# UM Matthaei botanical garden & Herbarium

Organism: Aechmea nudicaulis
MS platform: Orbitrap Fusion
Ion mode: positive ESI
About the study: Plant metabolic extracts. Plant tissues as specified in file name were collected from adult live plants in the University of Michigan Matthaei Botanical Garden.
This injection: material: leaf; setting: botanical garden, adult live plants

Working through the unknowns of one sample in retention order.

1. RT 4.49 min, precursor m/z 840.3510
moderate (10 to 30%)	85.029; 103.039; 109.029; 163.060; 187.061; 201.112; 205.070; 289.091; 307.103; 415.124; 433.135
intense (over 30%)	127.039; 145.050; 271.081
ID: Small ions: 163.060 C6H11O5+, 145.050 C6H9O4+, 127.039 C6H7O3+, 109.029 C6H5O2+, 103.039 C4H7O3+, 85.029 C4H5O2+. Formula: undetermined. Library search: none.

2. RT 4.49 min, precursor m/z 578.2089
faint (up to 10%)	69.034; 97.029; 99.044 [C5H7O2+]; 145.050 [C6H9O4+]; 187.060; 195.066 [C10H11O4+]; 381.118
moderate (10 to 30%)	109.029 [C6H5O2+]; 321.097 [C16H17O7+]
intense (over 30%)	127.039 [C6H7O3+]; 177.055 [C10H9O3+]; 339.107 [C16H19O8+]
ID: [M+NH4]+ of C24H32O15; a weak lead is COc1cc(C=CC(=O)OCC2OC(CO)(OC3OC(COC(C)=O)C(O)C(O)C3O)C(O)C2O)ccc1O or something close to it. Class: Cinnamic acids and derivatives.
Candidates for C24H32O15 [M+NH4]+, with the chance of each: 0.23 COc1cc(C=CC(=O)OCC2OC(CO)(OC3OC(COC(C)=O)C(O)C(O)C3O)C(O)C2O)ccc1O | 0.77 none of these

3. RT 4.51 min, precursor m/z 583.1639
faint (up to 10%)	245.064 [C8H14NaO7+]; 277.070; 347.075; 525.232
moderate (10 to 30%)	421.115 [C20H21O10+ (C4H11NaO5 lost)]
intense (over 30%)	361.089 [C16H18NaO8+]; 379.100 [C16H20NaO9+]; 583.163 [precursor]
ID: [M+Na]+ of C24H32O15; a weak lead is COc1cc(C=CC(=O)OC2C(O)C(CO)OC2(CO)OC2OC(COC(C)=O)C(O)C(O)C2O)ccc1O or something close to it. Class: Cinnamic acids and derivatives.
Candidates for C24H32O15 [M+Na]+, with the chance of each: 0.18 COc1cc(C=CC(=O)OC2C(O)C(CO)OC2(CO)OC2OC(COC(C)=O)C(O)C(O)C2O)ccc1O | 0.09 COc1cc(C=CC(=O)OCC2OC(CO)(OC3OC(COC(C)=O)C(O)C(O)C3O)C(O)C2O)ccc1O | 0.06 COc1cc(C=CC(=O)OC2C(O)C(CO)OC2(CO)OC2OC(CO)C(O)C(O)C2OC(C)=O)ccc1O (in silico) | 0.67 none of these

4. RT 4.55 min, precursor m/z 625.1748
faint (up to 10%)	136.988; 156.041; 167.032 [C6H8NaO4+]; 350.898; 390.002; 417.033; 432.981; 540.524
moderate (10 to 30%)	287.075; 301.071 [C16H13O6+]; 361.089
intense (over 30%)	317.065 [C16H13O7+]; 379.100 [C16H20NaO9+]; 625.174 [precursor]
ID: C26H34NaO16+; most likely C26H34O16 as [M+Na]+. No structure assigned. Class: Cinnamic acids and derivatives.

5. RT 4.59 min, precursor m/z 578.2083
faint (up to 10%)	85.029; 99.045 [C5H7O2+]; 145.029; 145.049; 187.060; 195.064 [C10H11O4+]; 321.097 [C16H17O7+]; 336.227; 336.263
moderate (10 to 30%)	109.029 [C6H5O2+]
intense (over 30%)	127.039 [C6H7O3+]; 177.054 [C10H9O3+]; 339.107 [C16H19O8+]
ID: [M+NH4]+ of C24H32O15; a weak lead is COc1cc(C=CC(=O)OCC2OC(CO)(OC3OC(COC(C)=O)C(O)C(O)C3O)C(O)C2O)ccc1O or something close to it. Class: Cinnamic acids and derivatives.
Candidates for C24H32O15 [M+NH4]+, with the chance of each: 0.23 COc1cc(C=CC(=O)OCC2OC(CO)(OC3OC(COC(C)=O)C(O)C(O)C3O)C(O)C2O)ccc1O | 0.77 none of these

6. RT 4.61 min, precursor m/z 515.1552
faint (up to 10%)	53.078; 68.036; 85.087; 97.029 [C5H5O2+]; 137.060 [C8H9O2+]; 272.105; 353.104; 368.180
moderate (10 to 30%)	127.039 [C6H7O3+]; 177.055 [C10H9O3+]; 243.049
intense (over 30%)	109.029 [C6H5O2+]
ID: Tentative composition C26H27O11+. This ion alone may not settle the call.

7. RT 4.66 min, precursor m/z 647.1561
faint (up to 10%)	52.924; 54.944; 64.062; 104.981 [C2HO5+]; 127.039 [C6H7O3+]; 175.039 [C10H7O3+]; 338.040 [C16H11NaO7+•]; 339.047 [C16H12NaO7+]; 491.349
intense (over 30%)	207.065 [C11H11O4+]; 331.101 [C12H20NaO9+]; 647.158 [precursor]
ID: Likely COc1cc(-c2oc3cc(O)cc(O)c3c(=O)c2OCC2OC(OC3OC(C)C(O)C(O)C3O)C(O)C(O)C2O)ccc1O or a close isomer (C28H32O16, [M+Na]+). Class: Flavonoids.
Candidates for C28H32O16 [M+Na]+, with the chance of each: 0.07 Isorhamnetin 3-O-neohesperidoside, COc1cc(-c2oc3cc(O)cc(O)c3c(=O)c2OC2OC(CO)C(O)C(O)C2OC2OC(C)C(O)C(O)C2O)ccc1O | 0.06 isorhamnetin-3-O-rutinoside, COc1cc(-c2oc3cc(O)cc(O)c3c(=O)c2OC2OC(COC3OC(C)C(O)C(O)C3O)C(O)C(O)C2O)ccc1O | 0.05 COc1cc(-c2oc3cc(O)cc(O)c3c(=O)c2OCC2OC(OC3OC(C)C(O)C(O)C3O)C(O)C(O)C2O)ccc1O | 0.82 none of these

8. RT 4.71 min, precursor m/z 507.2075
faint (up to 10%)	82.867; 99.044 [C5H7O2+]; 109.029 [C6H5O2+]; 336.298; 336.334
moderate (10 to 30%)	97.029 [C5H5O2+]; 103.039 [C4H7O3+]; 163.060 [C6H11O5+]; 183.102 [C10H15O3+]; 201.112 [C10H17O4+]
intense (over 30%)	85.029 [C4H5O2+]; 127.039 [C6H7O3+]; 145.050 [C6H9O4+]
ID: C22H35O13+; most likely C22H34O13 as [M+H]+. No structure assigned. Class: Saccharolipids.
